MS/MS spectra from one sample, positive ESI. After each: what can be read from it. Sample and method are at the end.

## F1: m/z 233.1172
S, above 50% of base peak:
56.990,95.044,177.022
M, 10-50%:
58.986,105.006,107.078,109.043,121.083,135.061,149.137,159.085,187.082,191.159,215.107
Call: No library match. No confident formula. Losses from the precursor: H2O to 215.107. Observed at 38.6 min.

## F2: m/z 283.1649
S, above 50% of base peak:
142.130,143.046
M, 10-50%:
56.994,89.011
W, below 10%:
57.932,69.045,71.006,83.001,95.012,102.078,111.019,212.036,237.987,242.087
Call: Best ion formula, uncertain: C14H23N2O4+. This scan alone may not settle the call. Observed at 38.6 min.

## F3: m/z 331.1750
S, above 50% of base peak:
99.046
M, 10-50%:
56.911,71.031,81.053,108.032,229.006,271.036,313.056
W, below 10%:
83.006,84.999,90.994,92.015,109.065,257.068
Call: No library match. No confident formula. Observed at 38.6 min.

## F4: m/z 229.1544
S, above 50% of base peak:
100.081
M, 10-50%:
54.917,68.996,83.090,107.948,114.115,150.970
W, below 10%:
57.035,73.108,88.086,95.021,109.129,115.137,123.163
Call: Best ion formula, uncertain: C11H21N2O3+. This scan alone may not settle the call. Much of the strong signal is not assigned to this ion. Observed at 38.6 min.

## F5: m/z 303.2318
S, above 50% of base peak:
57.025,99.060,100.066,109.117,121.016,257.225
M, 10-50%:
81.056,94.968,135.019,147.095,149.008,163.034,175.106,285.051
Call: Best ion formula, uncertain: C20H31O2+. Much of the strong signal is not assigned to this ion. Observed at 38.6 min.

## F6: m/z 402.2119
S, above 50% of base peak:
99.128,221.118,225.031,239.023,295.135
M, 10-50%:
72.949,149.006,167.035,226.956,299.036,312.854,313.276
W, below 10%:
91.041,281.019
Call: Reads as siloxane background ion. This scan alone may not settle the call. Confidence 0.93. Observed at 38.6 min.

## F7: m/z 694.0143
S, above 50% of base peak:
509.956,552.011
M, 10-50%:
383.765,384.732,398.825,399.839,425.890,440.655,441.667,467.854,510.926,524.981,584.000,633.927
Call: Reads as inorganic or metal-containing ion. Confidence 0.65. Observed at 38.6 min.

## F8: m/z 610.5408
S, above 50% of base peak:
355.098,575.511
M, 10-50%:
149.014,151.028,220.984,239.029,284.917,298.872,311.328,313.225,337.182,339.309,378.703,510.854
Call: Best ion formula, uncertain: C37H72NO5+. Observed at 38.6 min.

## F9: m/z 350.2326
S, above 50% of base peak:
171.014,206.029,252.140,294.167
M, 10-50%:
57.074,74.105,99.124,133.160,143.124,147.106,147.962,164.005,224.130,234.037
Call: Best ion formula, uncertain: C20H32NO4+. Much of the strong signal is not assigned to this ion. Observed at 38.6 min.

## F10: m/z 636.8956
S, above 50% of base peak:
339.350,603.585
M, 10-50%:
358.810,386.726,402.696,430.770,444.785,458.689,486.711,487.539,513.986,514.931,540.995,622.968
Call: Reads as inorganic or metal-containing ion. Confidence 0.65. Observed at 38.6 min.

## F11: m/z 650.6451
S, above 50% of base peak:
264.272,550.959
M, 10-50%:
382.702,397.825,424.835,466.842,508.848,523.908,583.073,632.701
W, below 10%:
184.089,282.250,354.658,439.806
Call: Best ion formula, uncertain: C42H84NO3+. Much of the strong signal is not assigned to this ion. Observed at 38.6 min.

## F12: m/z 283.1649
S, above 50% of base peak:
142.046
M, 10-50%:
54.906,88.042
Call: Best ion formula, uncertain: C14H23N2O4+. This scan alone may not settle the call. Much of the strong signal is not assigned to this ion. Observed at 38.6 min.

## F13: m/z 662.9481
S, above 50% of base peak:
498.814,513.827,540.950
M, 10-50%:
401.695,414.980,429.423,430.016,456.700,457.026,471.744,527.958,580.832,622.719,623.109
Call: Reads as inorganic or metal-containing ion. Confidence 0.65. Observed at 38.6 min.

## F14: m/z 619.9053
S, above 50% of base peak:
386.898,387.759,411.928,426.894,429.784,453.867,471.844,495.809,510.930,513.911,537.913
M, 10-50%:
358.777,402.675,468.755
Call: Reads as inorganic or metal-containing ion. Confidence 0.65. Observed at 38.6 min.

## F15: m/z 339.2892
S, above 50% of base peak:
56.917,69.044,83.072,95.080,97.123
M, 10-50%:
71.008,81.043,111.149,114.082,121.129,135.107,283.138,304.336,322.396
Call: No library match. No confident formula. Observed at 38.6 min.

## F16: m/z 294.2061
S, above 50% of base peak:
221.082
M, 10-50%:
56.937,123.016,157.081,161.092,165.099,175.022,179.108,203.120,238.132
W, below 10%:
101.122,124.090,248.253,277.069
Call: Best ion formula, uncertain: C17H28NO3+. Much of the strong signal is not assigned to this ion. Observed at 38.6 min.

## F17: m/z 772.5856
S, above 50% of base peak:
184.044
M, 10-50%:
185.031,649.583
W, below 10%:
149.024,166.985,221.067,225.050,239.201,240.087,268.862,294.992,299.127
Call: Best ion formula, uncertain: C43H83NO8P+. Observed at 38.6 min.

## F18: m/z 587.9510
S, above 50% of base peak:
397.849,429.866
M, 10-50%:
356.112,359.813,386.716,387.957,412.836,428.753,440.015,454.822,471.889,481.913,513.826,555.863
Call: Reads as inorganic or metal-containing ion. Confidence 0.65. Observed at 38.6 min.

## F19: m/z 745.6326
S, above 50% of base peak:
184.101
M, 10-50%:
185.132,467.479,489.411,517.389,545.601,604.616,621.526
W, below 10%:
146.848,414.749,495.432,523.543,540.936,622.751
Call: Best ion formula, uncertain: C45H86NaO6+. This ion alone may not settle the call. Observed at 38.6 min.

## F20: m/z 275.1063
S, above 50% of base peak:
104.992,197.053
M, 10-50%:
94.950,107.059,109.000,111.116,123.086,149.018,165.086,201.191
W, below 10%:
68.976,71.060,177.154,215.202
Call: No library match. No confident formula. Observed at 38.6 min.

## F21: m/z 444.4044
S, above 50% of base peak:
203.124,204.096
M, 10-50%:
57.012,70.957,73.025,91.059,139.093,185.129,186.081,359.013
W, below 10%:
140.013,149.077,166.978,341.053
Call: Best ion formula, uncertain: C26H54NO4+. Much of the strong signal is not assigned to this ion. Observed at 38.6 min.

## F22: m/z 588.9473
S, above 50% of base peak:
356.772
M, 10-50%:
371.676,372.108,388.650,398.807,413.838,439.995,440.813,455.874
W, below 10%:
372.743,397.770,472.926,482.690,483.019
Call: Reads as inorganic or metal-containing ion. Confidence 0.65. Observed at 38.6 min.

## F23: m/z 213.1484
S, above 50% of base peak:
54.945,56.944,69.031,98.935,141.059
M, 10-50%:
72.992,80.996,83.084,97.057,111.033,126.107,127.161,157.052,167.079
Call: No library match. No confident formula. Observed at 38.6 min.

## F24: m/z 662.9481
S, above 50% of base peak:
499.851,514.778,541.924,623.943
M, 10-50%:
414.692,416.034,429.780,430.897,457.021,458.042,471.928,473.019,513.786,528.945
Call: Reads as inorganic or metal-containing ion. Confidence 0.65. Observed at 38.6 min.

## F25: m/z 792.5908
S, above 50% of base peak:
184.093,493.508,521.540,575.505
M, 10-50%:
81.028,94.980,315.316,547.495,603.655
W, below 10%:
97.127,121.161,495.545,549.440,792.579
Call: Best ion formula, uncertain: C46H83NO7P+. This scan alone may not settle the call. Observed at 38.6 min.

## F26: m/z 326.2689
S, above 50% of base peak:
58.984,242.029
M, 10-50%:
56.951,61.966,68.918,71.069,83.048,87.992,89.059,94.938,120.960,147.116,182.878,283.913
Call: Best ion formula, uncertain: C19H36NO3+. Much of the strong signal is not assigned to this ion. Observed at 38.6 min.

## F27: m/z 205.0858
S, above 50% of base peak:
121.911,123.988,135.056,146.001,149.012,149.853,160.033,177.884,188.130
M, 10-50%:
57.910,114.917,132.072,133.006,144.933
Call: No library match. No confident formula. Observed at 38.6 min.

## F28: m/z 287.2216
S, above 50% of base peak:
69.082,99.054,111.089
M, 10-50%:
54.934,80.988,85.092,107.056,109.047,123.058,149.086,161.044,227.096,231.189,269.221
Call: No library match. No confident formula. Observed at 38.6 min.

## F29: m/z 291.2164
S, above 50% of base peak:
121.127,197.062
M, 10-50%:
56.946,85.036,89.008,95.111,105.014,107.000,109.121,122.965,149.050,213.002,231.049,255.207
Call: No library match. No confident formula. Observed at 38.6 min.

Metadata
Sample origin: Homo sapiens
MS platform: Orbitrap Eclipse
Material: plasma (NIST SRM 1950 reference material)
Method: MS/MS in quadrupole linear ion trap
Title: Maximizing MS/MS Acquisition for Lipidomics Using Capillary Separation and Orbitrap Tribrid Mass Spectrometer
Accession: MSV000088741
